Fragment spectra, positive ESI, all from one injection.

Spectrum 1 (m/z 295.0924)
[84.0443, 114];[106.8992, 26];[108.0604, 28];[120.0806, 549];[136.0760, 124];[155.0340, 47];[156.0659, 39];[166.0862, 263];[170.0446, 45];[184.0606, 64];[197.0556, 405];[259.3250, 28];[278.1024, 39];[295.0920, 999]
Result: C13H15N2O6+; most likely C13H14N2O6 as [M+H]+. No structure assigned. This scan alone may not settle the call. It comes off at 1.5 min.
Peak formulas, by exact mass: 84.0443 C4H6NO+; 120.0806 C8H10N+ (C5H5NO6 lost); 136.0760 C8H10NO+ (C5H5NO5 lost); 155.0340 C7H7O4+ (C6H8N2O2 lost); 156.0659 C7H10NO3+ (C6H5NO3 lost); 166.0862 C9H12NO2+ (C4H3NO4 lost); 170.0446 C7H8NO4+ (C6H7NO2 lost); 184.0606 C8H10NO4+ (C5H5NO2 lost); 197.0556 C8H9N2O4+ (C5H6O2 lost); 295.0920 precursor

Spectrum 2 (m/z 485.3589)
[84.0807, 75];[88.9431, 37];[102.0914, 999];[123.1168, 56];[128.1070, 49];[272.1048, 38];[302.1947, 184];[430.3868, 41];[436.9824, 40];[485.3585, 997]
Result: [M+H]+ of C26H48N2O6, probably CC1(C)CC(OC(=O)CCC(=O)OC2CC(C)(C)N(CCO)C(C)(C)C2)CC(C)(C)N1CCO. Class: Piperidines. It comes off at 1.5 min.
Chance of each structure for C26H48N2O6 [M+H]+: CC1(C)CC(OC(=O)CCC(=O)OC2CC(C)(C)N(CCO)C(C)(C)C2)CC(C)(C)N1CCO 0.71; CCON1C(C)(C)CC(OC(=O)CCC(=O)OC2CC(C)(C)N(OCC)C(C)(C)C2)CC1(C)C 0.04; other 0.25
Peak formulas, by exact mass: 84.0807 C5H10N+ tetrahydropyridinium (piperidine type); 102.0914 C5H12NO+; 123.1168 C9H15+; 128.1070 C7H14NO+; 485.3585 precursor

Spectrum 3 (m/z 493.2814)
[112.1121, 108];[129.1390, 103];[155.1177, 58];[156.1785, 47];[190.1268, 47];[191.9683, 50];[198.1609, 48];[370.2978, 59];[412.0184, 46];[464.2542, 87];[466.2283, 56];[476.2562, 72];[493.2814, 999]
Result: Best ion formula, uncertain: C28H37N4O4+. It comes off at 1.5 min.
Chance of each structure for C28H36N4O4 [M+H]+: O=C1C2c3cc(ccc3OC2c2ccc(O)cc2)C2CC(O)=NCCCN1CCCCNCCCN2 0.10; other 0.90
Peak formulas, by exact mass: 112.1121 C7H14N+; 129.1390 C7H17N2+; 155.1177 C8H15N2O+; 198.1609 C10H20N3O+; 464.2542 C27H34N3O4+ (CH3N lost); 476.2562 C28H34N3O4+ (NH3 lost); 493.2814 precursor

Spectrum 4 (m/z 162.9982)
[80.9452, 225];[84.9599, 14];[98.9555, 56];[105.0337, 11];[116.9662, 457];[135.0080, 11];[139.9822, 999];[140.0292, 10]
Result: Likely inorganic or metal-containing ion. It comes off at 1.6 min.

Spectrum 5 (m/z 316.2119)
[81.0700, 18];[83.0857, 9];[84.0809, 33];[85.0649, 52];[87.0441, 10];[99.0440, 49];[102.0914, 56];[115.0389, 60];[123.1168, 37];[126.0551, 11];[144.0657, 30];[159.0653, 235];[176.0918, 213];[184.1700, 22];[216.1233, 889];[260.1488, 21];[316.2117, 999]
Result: [M+H]+ of C16H29NO5; best candidate, uncertain: COC(=O)CCC(=O)OCCN1C(C)(C)CC(O)CC1(C)C. It comes off at 1.5 min.
Chance of each structure for C16H29NO5 [M+H]+: COC(=O)CCC(=O)OCCN1C(C)(C)CC(O)CC1(C)C 0.66; C=C(CC(=O)OC)OOCCN1C(C)(C)CC(O)CC1(C)C 0.06; COC(=O)CCC(=O)OCCN1C(C)(C)CCC(O)C1(C)C 0.03; other 0.25
Peak formulas, by exact mass: 85.0649 C5H9O+; 99.0440 C5H7O2+; 102.0914 C5H12NO+; 115.0389 C5H7O3+; 123.1168 C9H15+ (C7H15NO5 lost); 159.0653 C7H11O4+ (C9H19NO lost); 176.0918 C7H14NO4+ (C9H16O lost); 216.1233 C10H18NO4+ (C6H12O lost); 316.2117 precursor

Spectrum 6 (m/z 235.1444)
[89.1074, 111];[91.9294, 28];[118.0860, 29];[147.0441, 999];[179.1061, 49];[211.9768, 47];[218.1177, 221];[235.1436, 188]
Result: [M+H]+ of C13H18N2O2, probably Coumaroyl putrescin, NCCCCNC(=O)C=Cc1ccc(O)cc1. Class: Cinnamic acids and derivatives. It comes off at 1.5 min.
Chance of each structure for C13H18N2O2 [M+H]+: Coumaroyl putrescin, NCCCCNC(=O)C=Cc1ccc(O)cc1 0.75; other 0.25
Peak formulas, by exact mass: 89.1074 C4H13N2+ (*NCCCCN); 147.0441 C9H7O2+ coumaroyl acylium; 179.1061 C11H15O2+ (C2H4N2 lost); 218.1177 C13H16NO2+ (NH3 lost); 235.1436 precursor

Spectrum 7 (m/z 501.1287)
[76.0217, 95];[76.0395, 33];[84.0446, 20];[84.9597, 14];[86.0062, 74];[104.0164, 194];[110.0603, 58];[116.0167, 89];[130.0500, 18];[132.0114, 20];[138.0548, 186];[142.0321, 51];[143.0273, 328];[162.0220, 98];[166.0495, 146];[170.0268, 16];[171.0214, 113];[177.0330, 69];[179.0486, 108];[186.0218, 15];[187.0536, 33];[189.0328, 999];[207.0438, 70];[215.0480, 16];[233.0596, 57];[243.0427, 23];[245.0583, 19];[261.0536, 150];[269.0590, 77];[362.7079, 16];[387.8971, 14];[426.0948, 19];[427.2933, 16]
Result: Best ion formula, uncertain: C19H25N4O10S+. It comes off at 1.4 min.
Peak formulas, by exact mass: 76.0217 C2H6NS+; 86.0062 C3H4NS+; 104.0164 C3H6NOS+; 110.0603 C6H8NO+; 116.0167 C4H6NOS+; 138.0548 C7H8NO2+; 142.0321 C6H8NOS+; 143.0273 C5H7N2OS+; 162.0220 C5H8NO3S+; 166.0495 C8H8NO3+; 171.0214 C6H7N2O2S+

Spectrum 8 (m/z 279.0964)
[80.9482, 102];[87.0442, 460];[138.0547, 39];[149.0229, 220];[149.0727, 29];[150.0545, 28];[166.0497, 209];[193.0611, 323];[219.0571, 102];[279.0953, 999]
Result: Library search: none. Candidate ion formulas, none certain: C13H15N2O5+ 0.31. Fragments with one fitting formula: 87.0442 C4H7O2+. It comes off at 1.6 min.

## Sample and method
Sample origin: Zea mays
Acquired on: Q-Exactive
Preparation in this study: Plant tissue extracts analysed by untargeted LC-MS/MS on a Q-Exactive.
Material: root
Treatment: uninoculated control
Time: time point T4
Data set: Corn Time Laps II
